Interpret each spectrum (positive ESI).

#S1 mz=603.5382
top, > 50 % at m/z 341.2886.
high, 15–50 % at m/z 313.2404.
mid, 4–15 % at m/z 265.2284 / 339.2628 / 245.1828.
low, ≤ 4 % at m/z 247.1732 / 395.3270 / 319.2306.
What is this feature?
Ion formula probably C39H71O4+. This scan alone may not settle the call. Some main peaks are unassigned, so the spectrum may be mixed. Observed at 17.8 min.

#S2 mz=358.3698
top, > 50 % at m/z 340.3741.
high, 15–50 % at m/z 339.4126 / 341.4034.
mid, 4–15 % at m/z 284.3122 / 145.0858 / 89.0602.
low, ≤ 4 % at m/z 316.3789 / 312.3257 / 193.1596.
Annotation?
Ion formula probably C22H48NO2+. Some main peaks are unassigned, so the spectrum may be mixed. Observed at 17.4 min.

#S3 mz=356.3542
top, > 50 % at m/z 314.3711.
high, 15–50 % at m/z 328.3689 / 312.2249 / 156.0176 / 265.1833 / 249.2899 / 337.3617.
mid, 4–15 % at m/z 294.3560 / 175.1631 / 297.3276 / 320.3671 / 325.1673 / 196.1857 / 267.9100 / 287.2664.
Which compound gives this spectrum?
Composition C22H46NO2+; not identified further. Some main peaks are unassigned, so the spectrum may be mixed. Observed at 17.7 min.

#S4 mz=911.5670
top, > 50 % at m/z 651.6039 / 283.0175 [C15H8O4P+].
high, 15–50 % at m/z 629.5931.
mid, 4–15 % at m/z 669.6203 [C45H81O3+].
low, ≤ 4 % at m/z 627.4563.
Annotation?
Tentatively the lipid PI 40:6 (C49H83O13P, [M+H]+). This scan alone may not settle the call. Estimated probability 0.66. Observed at 17.9 min.

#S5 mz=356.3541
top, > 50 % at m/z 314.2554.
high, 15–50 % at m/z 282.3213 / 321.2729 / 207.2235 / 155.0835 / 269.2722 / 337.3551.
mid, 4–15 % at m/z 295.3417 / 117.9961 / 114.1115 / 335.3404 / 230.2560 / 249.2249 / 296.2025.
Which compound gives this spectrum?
Ion C22H46NO2+, likely [M+H]+ of C22H45NO2; structure open. Observed at 17.5 min.

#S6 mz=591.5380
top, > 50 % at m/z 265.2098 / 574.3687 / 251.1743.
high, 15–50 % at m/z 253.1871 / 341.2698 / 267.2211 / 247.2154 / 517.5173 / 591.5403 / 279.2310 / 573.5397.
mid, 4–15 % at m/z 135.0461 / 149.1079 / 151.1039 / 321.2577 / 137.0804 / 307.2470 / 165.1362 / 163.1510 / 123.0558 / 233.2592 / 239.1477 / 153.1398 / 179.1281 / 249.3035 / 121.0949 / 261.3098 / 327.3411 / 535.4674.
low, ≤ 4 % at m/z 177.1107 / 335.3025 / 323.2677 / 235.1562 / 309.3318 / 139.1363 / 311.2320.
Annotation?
Ion formula probably C38H71O4+. This scan alone may not settle the call. Some main peaks are unassigned, so the spectrum may be mixed. Observed at 18.0 min.

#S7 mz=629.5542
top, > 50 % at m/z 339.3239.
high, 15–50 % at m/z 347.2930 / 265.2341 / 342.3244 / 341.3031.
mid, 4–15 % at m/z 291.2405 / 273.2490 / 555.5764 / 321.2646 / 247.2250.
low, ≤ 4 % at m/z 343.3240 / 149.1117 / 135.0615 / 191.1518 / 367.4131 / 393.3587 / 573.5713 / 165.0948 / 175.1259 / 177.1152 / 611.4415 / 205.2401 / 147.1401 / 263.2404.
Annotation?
Composition C41H73O4+; not identified further. This scan alone may not settle the call. Observed at 17.8 min.

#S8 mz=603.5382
top, > 50 % at m/z 603.5385 [precursor] / 95.0861 [C7H11+].
high, 15–50 % at m/z 341.3071 [C21H41O3+] / 109.1019 [C8H13+] / 97.1018 [C7H13+] / 121.1019 [C9H13+] / 123.1176 [C9H15+] / 135.1177 [C10H15+] / 265.2543 [C18H33O+].
mid, 4–15 % at m/z 111.1175 [C8H15+] / 149.1335 [C11H17+] / 107.0862 [C8H11+] / 137.1334 [C10H17+] / 97.0654 [C6H9O+] / 93.0704 [C7H9+] / 313.2758 [C19H37O3+] / 161.1334 [C12H17+] / 247.2437 [C18H31+] / 163.1494 [C12H19+] / 245.2277 [C18H29+] / 267.2702 [C18H35O+] / 133.1021 [C10H13+] / 147.1178 [C11H15+] / 151.1491 [C11H19+] / 395.3183 [C24H43O4+] / 175.1493 [C13H19+] / 119.0863 [C9H11+].
low, ≤ 4 % at m/z 165.1648 [C12H21+] / 263.2391 [C18H31O+] / 339.2916 [C21H39O3+] / 153.1285 [C10H17O+] / 179.1804 [C13H23+] / 105.0704 [C8H9+] / 111.0811 [C7H11O+] / 189.1648 / 91.0549.
Best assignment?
Ion C39H71O4+, likely [M+H-H2O]+ of C39H72O5; structure open. Likely class: Glycerolipids. Estimated probability 0.89. Observed at 17.8 min.

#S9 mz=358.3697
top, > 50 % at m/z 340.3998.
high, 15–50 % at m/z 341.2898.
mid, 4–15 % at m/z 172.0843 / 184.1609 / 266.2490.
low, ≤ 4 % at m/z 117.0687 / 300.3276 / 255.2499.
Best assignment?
Composition C22H48NO2+; not identified further. Some main peaks are unassigned, so the spectrum may be mixed. Observed at 17.7 min.

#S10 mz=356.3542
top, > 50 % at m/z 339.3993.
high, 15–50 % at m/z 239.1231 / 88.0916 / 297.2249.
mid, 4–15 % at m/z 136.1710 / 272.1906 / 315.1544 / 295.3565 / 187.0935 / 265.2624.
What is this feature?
Ion formula probably C22H46NO2+. Some main peaks are unassigned, so the spectrum may be mixed. Observed at 17.4 min.

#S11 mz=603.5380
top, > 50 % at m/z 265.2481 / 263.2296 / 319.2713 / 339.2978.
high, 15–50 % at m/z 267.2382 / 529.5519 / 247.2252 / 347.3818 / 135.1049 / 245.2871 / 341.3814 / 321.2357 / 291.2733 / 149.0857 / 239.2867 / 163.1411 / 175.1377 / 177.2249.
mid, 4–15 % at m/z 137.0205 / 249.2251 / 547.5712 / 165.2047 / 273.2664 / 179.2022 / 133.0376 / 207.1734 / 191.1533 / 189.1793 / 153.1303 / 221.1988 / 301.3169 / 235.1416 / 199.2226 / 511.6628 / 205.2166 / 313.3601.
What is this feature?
Ion formula probably C39H71O4+. Some main peaks are unassigned, so the spectrum may be mixed. Observed at 17.5 min.

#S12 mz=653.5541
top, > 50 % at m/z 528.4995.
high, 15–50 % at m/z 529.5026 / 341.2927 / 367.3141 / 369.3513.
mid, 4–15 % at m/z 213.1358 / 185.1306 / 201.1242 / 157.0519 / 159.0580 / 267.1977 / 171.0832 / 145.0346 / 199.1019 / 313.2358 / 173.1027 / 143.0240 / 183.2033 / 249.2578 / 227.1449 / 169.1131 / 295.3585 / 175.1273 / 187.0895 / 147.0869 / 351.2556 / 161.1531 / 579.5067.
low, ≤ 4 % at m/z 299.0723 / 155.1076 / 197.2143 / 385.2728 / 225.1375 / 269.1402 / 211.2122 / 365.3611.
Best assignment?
Composition C43H73O4+; not identified further. This scan alone may not settle the call. Some main peaks are unassigned, so the spectrum may be mixed. Observed at 17.4 min.

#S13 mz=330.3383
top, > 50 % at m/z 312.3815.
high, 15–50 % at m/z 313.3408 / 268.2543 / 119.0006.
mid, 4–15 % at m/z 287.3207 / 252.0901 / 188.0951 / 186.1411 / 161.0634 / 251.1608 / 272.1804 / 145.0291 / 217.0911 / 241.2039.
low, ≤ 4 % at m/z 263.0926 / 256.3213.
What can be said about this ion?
Ion formula probably C20H44NO2+. Some main peaks are unassigned, so the spectrum may be mixed. Observed at 17.6 min.

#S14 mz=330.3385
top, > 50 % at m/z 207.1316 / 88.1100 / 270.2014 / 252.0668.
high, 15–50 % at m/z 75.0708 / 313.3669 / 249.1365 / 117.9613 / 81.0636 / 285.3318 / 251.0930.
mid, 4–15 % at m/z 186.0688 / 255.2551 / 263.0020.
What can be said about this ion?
Ion formula probably C20H44NO2+. Some main peaks are unassigned, so the spectrum may be mixed. Observed at 17.7 min.

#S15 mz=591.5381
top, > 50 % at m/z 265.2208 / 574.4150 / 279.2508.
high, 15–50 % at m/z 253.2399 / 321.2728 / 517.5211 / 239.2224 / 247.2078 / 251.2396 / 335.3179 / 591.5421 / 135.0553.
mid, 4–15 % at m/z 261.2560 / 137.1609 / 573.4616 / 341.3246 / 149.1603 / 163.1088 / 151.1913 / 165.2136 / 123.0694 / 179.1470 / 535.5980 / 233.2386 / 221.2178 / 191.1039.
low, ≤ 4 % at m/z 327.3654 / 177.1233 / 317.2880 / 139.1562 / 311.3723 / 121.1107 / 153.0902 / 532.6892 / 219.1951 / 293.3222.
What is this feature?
Ion formula probably C38H71O4+. Some main peaks are unassigned, so the spectrum may be mixed. Observed at 17.8 min.

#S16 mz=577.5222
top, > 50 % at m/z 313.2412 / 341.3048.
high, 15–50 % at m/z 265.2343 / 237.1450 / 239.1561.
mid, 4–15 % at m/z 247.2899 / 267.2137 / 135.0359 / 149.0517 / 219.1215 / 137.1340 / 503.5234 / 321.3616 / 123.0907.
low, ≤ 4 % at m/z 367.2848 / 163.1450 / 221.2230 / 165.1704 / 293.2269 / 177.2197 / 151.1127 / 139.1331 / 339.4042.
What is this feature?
Ion formula probably C37H69O4+. This scan alone may not settle the call. Some main peaks are unassigned, so the spectrum may be mixed. Observed at 17.5 min.

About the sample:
Organism: Homo sapiens
Acquired on: LTQ Orbitrap Velos
Sample metadata: time: 48 h; treatment: viral protein S plasmid; material: cells; strain: HEK293T
Data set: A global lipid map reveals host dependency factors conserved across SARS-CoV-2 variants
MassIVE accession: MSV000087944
